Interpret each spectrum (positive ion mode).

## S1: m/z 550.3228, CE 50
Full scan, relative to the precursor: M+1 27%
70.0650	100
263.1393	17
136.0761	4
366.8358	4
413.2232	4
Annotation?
Fragments with one fitting formula: 70.0650 C4H8N+. Formula: undetermined. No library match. tR 4.9 min.

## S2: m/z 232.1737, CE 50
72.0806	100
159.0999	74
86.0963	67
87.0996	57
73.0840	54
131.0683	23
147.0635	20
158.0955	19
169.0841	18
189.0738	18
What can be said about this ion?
Composition C11H23N2O3+; not identified further. What was isolated is the M+1 isotope of that ion. tR 4.9 min.

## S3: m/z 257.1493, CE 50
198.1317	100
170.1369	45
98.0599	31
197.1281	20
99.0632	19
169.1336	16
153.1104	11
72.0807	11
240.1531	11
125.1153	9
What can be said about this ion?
Composition C12H21N2O4+; not identified further. This scan alone may not settle the call. Much of the strong signal is not assigned to this ion. The spectrum may be mixed. tR 4.9 min.

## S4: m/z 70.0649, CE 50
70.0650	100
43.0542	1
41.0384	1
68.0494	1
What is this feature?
Composition C4H8N+; not identified further. The spectrum may be mixed. tR 4.9 min.
Annotated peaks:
- 41.0384 C3H5+ loss of CH3N
- 43.0542 C3H7+ loss of HCN
- 70.0650 precursor

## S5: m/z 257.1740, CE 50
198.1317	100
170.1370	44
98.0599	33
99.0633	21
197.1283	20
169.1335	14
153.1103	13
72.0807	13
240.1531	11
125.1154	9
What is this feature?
Fragments with one fitting formula: 72.0807 C4H10N+. Formula: undetermined. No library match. The spectrum may be mixed. tR 5.0 min.

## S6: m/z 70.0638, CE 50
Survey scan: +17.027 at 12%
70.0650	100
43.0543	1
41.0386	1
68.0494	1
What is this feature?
Best ion formula, uncertain: C4H8N+. tR 5.0 min.
Annotated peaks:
- 41.0386 C3H5+ loss of CH3N
- 43.0543 C3H7+ loss of HCN
- 70.0650 precursor

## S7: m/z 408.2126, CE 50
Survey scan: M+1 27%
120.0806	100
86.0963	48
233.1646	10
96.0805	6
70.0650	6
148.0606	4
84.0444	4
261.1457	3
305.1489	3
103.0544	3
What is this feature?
C20H30N3O6+; most likely C20H29N3O6 as [M+H]+. No structure assigned. Likely class: Polypeptides. tR 5.0 min.
Possible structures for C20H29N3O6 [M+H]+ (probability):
- Leu-Phe-Glu, CC(C)CC(N)C(=O)NC(Cc1ccccc1)C(=O)NC(CCC(=O)O)C(=O)O 0.28
- Ile-Phe-Glu, CCC(C)C(N)C(=O)NC(Cc1ccccc1)C(=O)NC(CCC(=O)O)C(=O)O 0.17
- not listed 0.55
Annotated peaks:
- 70.0650 C4H8N+
- 86.0963 C5H12N+
- 96.0805 C6H10N+
- 120.0806 C8H10N+
- 233.1646 C14H21N2O+

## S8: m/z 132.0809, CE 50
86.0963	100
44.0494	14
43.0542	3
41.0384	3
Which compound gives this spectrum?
Best ion formula, uncertain: C9H10N+. Much of the strong signal is not assigned to this ion. The spectrum may be mixed. tR 5.0 min.

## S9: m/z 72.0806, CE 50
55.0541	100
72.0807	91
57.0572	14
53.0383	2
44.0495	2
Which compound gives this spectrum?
Composition C4H10N+; not identified further. tR 5.0 min.
Annotated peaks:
- 55.0541 C4H7+ loss of NH3
- 72.0807 precursor

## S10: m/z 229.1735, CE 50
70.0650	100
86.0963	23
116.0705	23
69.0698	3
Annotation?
Composition C11H22N3O2+; not identified further. What was isolated is the M+1 isotope of that ion. The spectrum may be mixed. tR 5.0 min.

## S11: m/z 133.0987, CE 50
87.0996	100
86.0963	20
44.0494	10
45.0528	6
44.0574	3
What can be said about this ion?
Fragments with one fitting formula: 86.0963 C5H12N+, 44.0494 C2H6N+. Formula: undetermined. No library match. The spectrum may be mixed. tR 5.0 min.

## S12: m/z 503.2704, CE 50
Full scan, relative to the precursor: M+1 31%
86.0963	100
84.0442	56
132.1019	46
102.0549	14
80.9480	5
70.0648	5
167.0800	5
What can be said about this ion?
Best ion formula, uncertain: C22H39N4O9+. tR 5.0 min.
Annotated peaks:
- 70.0648 C4H8N+
- 84.0442 C4H6NO+
- 86.0963 C5H12N+
- 102.0549 C4H8NO2+
- 132.1019 C6H14NO2+

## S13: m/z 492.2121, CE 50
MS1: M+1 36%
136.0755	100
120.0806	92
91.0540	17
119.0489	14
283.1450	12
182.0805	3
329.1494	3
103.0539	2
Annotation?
Tentatively Phe-Tyr-Tyr, NC(Cc1ccccc1)C(=O)NC(Cc1ccc(O)cc1)C(=O)NC(Cc1ccc(O)cc1)C(=O)O or a related isomer (C27H29N3O6, [M+H]+). Likely class: Polypeptides. tR 5.0 min.
Possible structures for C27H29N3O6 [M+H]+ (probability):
- Tyr-Phe-Tyr, NC(Cc1ccc(O)cc1)C(=O)NC(Cc1ccccc1)C(=O)NC(Cc1ccc(O)cc1)C(=O)O 0.26
- Phe-Tyr-Tyr, NC(Cc1ccccc1)C(=O)NC(Cc1ccc(O)cc1)C(=O)NC(Cc1ccc(O)cc1)C(=O)O 0.19
- not listed 0.55
Annotated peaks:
- 91.0540 C7H7+
- 119.0489 C8H7O+
- 120.0806 C8H10N+
- 136.0755 C8H10NO+

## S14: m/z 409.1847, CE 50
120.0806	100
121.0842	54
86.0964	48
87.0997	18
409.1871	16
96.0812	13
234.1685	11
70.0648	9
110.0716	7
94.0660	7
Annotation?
C17H30KN4O5+; most likely C17H30N4O5 as [M+K]+. No structure assigned. Another ion of the same compound would help confirm this. tR 5.0 min.
Annotated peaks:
- 70.0648 C4H8N+
- 86.0964 C5H12N+
- 94.0660 C6H8N+
- 96.0812 C6H10N+
- 110.0716 C5H8N3+
- 120.0806 C8H10N+
- 409.1871 precursor

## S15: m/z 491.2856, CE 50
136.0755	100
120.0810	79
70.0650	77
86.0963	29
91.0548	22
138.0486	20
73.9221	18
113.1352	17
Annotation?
Fragments with one fitting formula: 136.0755 C8H10NO+, 120.0810 C8H10N+, 86.0963 C5H12N+, 70.0650 C4H8N+. Formula: undetermined. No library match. tR 5.0 min.

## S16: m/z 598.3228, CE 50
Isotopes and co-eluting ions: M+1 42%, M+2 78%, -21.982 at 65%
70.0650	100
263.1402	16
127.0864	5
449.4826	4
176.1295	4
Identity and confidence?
Fragments with one fitting formula: 127.0864 C6H11N2O+, 70.0650 C4H8N+. Formula: undetermined. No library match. tR 5.0 min.

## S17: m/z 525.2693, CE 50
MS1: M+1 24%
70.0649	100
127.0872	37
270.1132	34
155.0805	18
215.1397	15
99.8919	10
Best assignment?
Best ion formula, uncertain: C28H37N4O6+. tR 5.0 min.
Annotated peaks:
- 70.0649 C4H8N+
- 127.0872 C6H11N2O+
- 155.0805 C7H11N2O2+
- 215.1397 C10H19N2O3+

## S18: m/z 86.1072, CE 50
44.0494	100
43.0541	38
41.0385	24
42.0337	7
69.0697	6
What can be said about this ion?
Fragments with one fitting formula: 43.0541 C3H7+. Formula: undetermined. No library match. The spectrum may be mixed. tR 5.0 min.

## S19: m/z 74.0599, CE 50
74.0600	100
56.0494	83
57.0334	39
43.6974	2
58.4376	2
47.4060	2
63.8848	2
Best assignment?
C3H8NO+; most likely C3H7NO as [M+H]+. No structure assigned. tR 5.0 min.
Possible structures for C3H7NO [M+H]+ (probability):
- Propanamide, CCC(N)=O 0.35
- 2-aminoprop-2-en-1-ol, C=C(N)CO 0.11
- Aminoacetone, CC(=O)CN 0.09
- N-Methylacetamide, CNC(C)=O 0.08
- not listed 0.37
Annotated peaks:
- 56.0494 C3H6N+ loss of H2O
- 57.0334 C3H5O+ loss of NH3
- 74.0600 precursor

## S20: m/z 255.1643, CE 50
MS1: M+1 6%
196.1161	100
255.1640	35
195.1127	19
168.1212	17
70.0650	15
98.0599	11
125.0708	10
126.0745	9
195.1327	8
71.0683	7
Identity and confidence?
Composition C11H20N5O2+; not identified further. What was isolated is the M+1 isotope of that ion. tR 5.0 min.

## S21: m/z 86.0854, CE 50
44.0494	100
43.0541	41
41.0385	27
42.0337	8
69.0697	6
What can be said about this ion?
Fragments with one fitting formula: 44.0494 C2H6N+, 43.0541 C3H7+, 42.0337 C2H4N+, 41.0385 C3H5+. Formula: undetermined. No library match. The spectrum may be mixed. tR 5.0 min.

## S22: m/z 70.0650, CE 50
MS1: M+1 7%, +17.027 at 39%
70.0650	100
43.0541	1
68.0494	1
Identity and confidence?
Composition C4H8N+; not identified further. tR 5.0 min.
Annotated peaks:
- 43.0541 C3H7+ loss of HCN
- 70.0650 precursor

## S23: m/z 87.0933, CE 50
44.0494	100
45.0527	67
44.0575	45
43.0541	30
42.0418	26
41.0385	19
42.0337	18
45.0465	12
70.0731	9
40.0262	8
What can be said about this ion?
The ion at 44.0494 would be the monomer if this is a proton-bound dimer. Fragments with one fitting formula: 44.0494 C2H6N+, 43.0541 C3H7+, 42.0337 C2H4N+, 41.0385 C3H5+. Formula: undetermined. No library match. The spectrum may be mixed. tR 5.0 min.

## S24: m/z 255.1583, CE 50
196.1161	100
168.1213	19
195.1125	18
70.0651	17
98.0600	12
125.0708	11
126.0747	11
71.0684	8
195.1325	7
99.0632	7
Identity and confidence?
Fragments with one fitting formula: 70.0651 C4H8N+. Formula: undetermined. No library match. The spectrum may be mixed. tR 5.0 min.

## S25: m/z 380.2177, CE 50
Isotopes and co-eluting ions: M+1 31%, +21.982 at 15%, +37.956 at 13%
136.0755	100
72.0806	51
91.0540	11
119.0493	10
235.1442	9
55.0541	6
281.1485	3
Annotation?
Tentatively Tyr-Val-Val, CC(C)C(NC(=O)C(NC(=O)C(N)Cc1ccc(O)cc1)C(C)C)C(=O)O or a related isomer (C19H29N3O5, [M+H]+). tR 5.0 min.
Possible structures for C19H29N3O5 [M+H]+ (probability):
- Val-tyr-val, CC(C)C(N)C(=O)NC(Cc1ccc(O)cc1)C(=O)NC(C(=O)O)C(C)C 0.23
- Tyr-Val-Val, CC(C)C(NC(=O)C(NC(=O)C(N)Cc1ccc(O)cc1)C(C)C)C(=O)O 0.07
- not listed 0.70
Annotated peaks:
- 55.0541 C4H7+
- 72.0806 C4H10N+
- 91.0540 C7H7+
- 119.0493 C8H7O+
- 136.0755 C8H10NO+
- 235.1442 C13H19N2O2+

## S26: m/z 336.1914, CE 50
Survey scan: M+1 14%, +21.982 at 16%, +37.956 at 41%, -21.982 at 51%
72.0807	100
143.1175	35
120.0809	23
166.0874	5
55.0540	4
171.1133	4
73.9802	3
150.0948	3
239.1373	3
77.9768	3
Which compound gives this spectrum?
C17H26N3O4+; most likely C17H25N3O4 as [M+H]+. No structure assigned. Likely class: Polypeptides. tR 5.0 min.
Possible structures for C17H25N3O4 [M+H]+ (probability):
- Ala-Val-Phe, CC(N)C(=O)NC(C(=O)NC(Cc1ccccc1)C(=O)O)C(C)C 0.24
- Val-Ala-Phe, CC(NC(=O)C(N)C(C)C)C(=O)NC(Cc1ccccc1)C(=O)O 0.22
- not listed 0.54
Annotated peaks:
- 72.0807 C4H10N+
- 120.0809 C8H10N+
- 143.1175 C7H15N2O+

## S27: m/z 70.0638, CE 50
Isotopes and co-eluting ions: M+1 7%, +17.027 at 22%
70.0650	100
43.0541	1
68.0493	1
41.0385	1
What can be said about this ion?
Best ion formula, uncertain: C4H8N+. tR 5.0 min.
Annotated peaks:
- 41.0385 C3H5+ loss of CH3N
- 43.0541 C3H7+ loss of HCN
- 70.0650 precursor

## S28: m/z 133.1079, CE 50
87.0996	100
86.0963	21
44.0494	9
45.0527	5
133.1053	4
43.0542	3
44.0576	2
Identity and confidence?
Fragments with one fitting formula: 86.0963 C5H12N+, 44.0494 C2H6N+. Formula: undetermined. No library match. tR 5.0 min.

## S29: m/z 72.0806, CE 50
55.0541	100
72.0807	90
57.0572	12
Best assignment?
Composition C4H10N+; not identified further. May be an in-source fragment. tR 5.1 min.
Annotated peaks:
- 55.0541 C4H7+ loss of NH3
- 72.0807 precursor

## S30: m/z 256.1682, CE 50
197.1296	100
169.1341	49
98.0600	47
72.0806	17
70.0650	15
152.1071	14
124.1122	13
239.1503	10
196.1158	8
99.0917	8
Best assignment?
Fragments with one fitting formula: 152.1071 C9H14NO+, 124.1122 C8H14N+, 98.0600 C5H8NO+, 72.0806 C4H10N+, 70.0650 C4H8N+. Formula: undetermined. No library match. The spectrum may be mixed. tR 5.1 min.

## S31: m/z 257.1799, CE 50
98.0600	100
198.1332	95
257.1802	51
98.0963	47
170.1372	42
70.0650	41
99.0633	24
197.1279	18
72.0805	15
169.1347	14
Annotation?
C11H22N5O2+; most likely C11H21N5O2 as [M+H]+. No structure assigned. Likely class: Carboxylic acids and derivatives. What was isolated is the M+1 isotope of that ion. The spectrum may be mixed. tR 5.1 min.

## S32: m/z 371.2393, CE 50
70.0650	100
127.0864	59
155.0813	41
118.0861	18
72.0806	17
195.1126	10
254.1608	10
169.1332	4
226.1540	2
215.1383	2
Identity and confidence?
Fragments with one fitting formula: 155.0813 C7H11N2O2+, 127.0864 C6H11N2O+, 118.0861 C5H12NO2+, 72.0806 C4H10N+, 70.0650 C4H8N+. Ranked ion formulas (unconfirmed): C16H31N6O4+ 0.36. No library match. The spectrum may be mixed. tR 5.1 min.

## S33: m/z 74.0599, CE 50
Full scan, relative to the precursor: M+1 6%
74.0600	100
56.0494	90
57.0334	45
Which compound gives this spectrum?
C3H8NO+; most likely C3H7NO as [M+H]+. No structure assigned. tR 5.1 min.
Possible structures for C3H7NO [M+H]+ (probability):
- Aminoacetone, CC(=O)CN 0.32
- not listed 0.68
Annotated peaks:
- 56.0494 C3H6N+ loss of H2O
- 57.0334 C3H5O+ loss of NH3
- 74.0600 precursor

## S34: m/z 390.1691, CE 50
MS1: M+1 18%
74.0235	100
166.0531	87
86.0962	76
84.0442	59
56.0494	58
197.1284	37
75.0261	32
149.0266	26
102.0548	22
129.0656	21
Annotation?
C16H28N3O6S+; most likely C16H27N3O6S as [M+H]+. No structure assigned. Likely class: Polypeptides. tR 5.1 min.
Possible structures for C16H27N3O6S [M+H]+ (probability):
- CCC(C)C(NC(=O)C1CCC(=O)N1)C(=O)NC(CCS(C)=O)C(=O)O (in silico) 0.11
- CC(C)CC(NC(=O)C1CCC(=O)N1)C(=O)NC(CCS(C)=O)C(=O)O (in silico) 0.03
- not listed 0.86
Annotated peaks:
- 56.0494 C3H6N+
- 74.0235 C2H4NO2+
- 84.0442 C4H6NO+
- 86.0962 C5H12N+
- 102.0548 C4H8NO2+
- 129.0656 C5H9N2O2+
- 149.0266 C5H9O3S+
- 166.0531 C5H12NO3S+
- 197.1284 C10H17N2O2+

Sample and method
Sample origin: Escherichia coli
MS platform: Thermo Orbitrap Exploris 240
Material: culture supernatant
Time: 2 h
Treatment: untreated growth control
Strain: clinical isolate
Run details: timepoint: 2h
Data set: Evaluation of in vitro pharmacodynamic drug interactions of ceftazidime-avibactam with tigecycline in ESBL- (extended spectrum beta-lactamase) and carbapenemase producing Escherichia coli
